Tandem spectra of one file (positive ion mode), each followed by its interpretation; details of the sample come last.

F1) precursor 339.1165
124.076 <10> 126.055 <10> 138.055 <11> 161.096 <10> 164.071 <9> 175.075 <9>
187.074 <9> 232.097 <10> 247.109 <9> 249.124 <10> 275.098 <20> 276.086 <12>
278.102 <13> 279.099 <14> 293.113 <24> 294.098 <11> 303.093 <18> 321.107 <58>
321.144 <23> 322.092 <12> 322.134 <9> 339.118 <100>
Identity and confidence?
Fragments with one fitting formula: 138.055 C7H8NO2+, 126.055 C6H8NO2+, 124.076 C7H10NO+. Formula: undetermined. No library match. Eluted at 1.8 min.

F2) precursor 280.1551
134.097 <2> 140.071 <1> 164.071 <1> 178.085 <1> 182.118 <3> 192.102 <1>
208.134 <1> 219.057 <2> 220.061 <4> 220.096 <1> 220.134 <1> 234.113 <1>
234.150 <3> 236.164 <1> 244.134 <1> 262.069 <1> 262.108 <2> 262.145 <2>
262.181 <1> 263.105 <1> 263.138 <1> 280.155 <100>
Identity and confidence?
Ion formula probably C15H22NO4+. Eluted at 1.8 min.

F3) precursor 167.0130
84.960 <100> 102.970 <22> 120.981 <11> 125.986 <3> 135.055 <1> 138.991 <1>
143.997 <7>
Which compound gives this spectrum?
Reads as inorganic or metal-containing ion. (p = 0.80). Eluted at 1.9 min.

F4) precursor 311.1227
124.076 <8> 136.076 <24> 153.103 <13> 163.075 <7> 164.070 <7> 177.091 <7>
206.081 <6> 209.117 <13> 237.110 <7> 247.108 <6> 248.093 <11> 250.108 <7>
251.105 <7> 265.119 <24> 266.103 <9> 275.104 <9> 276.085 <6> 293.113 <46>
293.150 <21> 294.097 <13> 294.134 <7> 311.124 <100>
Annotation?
Tentatively NC(=O)CCC(NC(Cc1ccc(O)cc1)C(=O)O)C(=O)O or a related isomer (C14H18N2O6, [M+H]+). Likely class: Carboxylic acids and derivatives. (p = 0.54). Eluted at 1.9 min.
Chance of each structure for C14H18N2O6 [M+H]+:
  0.17 NC(=O)CCC(NC(Cc1ccc(O)cc1)C(=O)O)C(=O)O
  0.83 none of these
Fragment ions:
  311.124 = precursor
  294.097 = C14H16NO6+
  293.113 = C14H17N2O5+
  275.104 = C14H15N2O4+
  266.103 = C13H16NO5+
  250.108 = C13H16NO4+
  248.093 = C13H14NO4+
  247.108 = C13H15N2O3+
  209.117 = C12H17O3+
  206.081 = C11H12NO3+
  177.091 = C11H13O2+
  164.070 = C9H10NO2+
  163.075 = C10H11O2+
  153.103 = C8H13N2O+
  136.076 = C8H10NO+
  124.076 = C7H10NO+

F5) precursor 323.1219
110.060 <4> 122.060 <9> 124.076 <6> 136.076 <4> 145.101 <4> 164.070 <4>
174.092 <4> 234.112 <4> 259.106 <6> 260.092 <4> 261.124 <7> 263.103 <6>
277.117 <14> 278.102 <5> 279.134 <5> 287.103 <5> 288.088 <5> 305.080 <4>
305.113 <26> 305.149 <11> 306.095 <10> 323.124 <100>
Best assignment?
Neutral losses: NH3 to 306.095, CH2O2 to 277.117, CH2O2 + H2O to 259.106. Fragments with one fitting formula: 145.101 C11H13+, 136.076 C8H10NO+, 124.076 C7H10NO+, 122.060 C7H8NO+, 110.060 C6H8NO+. Formula: undetermined. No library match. Eluted at 1.9 min.

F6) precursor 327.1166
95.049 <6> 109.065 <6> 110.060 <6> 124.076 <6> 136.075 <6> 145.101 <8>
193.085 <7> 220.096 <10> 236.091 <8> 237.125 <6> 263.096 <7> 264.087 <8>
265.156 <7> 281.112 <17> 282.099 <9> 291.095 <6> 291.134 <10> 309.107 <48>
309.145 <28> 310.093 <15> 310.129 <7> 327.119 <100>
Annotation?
Neutral losses: H2O to 309.107, 2 H2O to 291.095, CH2O2 to 281.112. Fragments with one fitting formula: 145.101 C11H13+, 124.076 C7H10NO+, 110.060 C6H8NO+, 109.065 C7H9O+, 95.049 C6H7O+. Formula: undetermined. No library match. Eluted at 1.9 min.

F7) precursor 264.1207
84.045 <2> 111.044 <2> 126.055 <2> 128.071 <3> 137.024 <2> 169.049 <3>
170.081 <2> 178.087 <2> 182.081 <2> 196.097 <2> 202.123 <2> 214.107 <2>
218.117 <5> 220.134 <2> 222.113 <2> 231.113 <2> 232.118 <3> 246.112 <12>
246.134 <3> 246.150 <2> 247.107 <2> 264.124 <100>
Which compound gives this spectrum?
Ion formula probably C14H18NO4+. (p = 0.80). Eluted at 1.9 min.
Fragment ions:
  264.124 = precursor
  246.112 = C14H16NO3+
  222.113 = C12H16NO3+
  218.117 = C13H16NO2+
  214.107 = C10H16NO4+
  202.123 = C13H16NO+
  196.097 = C10H14NO3+
  182.081 = C9H12NO3+
  178.087 = C10H12NO2+
  170.081 = C8H12NO3+
  169.049 = C8H9O4+
  137.024 = C7H5O3+
  128.071 = C6H10NO2+
  126.055 = C6H8NO2+
  111.044 = C6H7O2+
  84.045 = C4H6NO+

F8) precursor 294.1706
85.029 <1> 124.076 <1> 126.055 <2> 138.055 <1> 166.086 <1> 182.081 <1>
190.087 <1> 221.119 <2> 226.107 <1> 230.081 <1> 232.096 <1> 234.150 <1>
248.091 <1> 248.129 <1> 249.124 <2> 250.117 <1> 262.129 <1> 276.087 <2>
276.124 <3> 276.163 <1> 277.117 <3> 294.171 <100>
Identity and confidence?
Ion formula probably C16H24NO4+. This scan alone may not settle the call. Eluted at 1.9 min.

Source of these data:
Source given for the study: environmental samples
Mass spectrometer: Q Exactive
This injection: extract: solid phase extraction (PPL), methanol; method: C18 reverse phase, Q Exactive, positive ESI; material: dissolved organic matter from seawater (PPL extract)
Data set: Lab ETNP 2017 and 2018
Tags: DOM, marine metabolomes
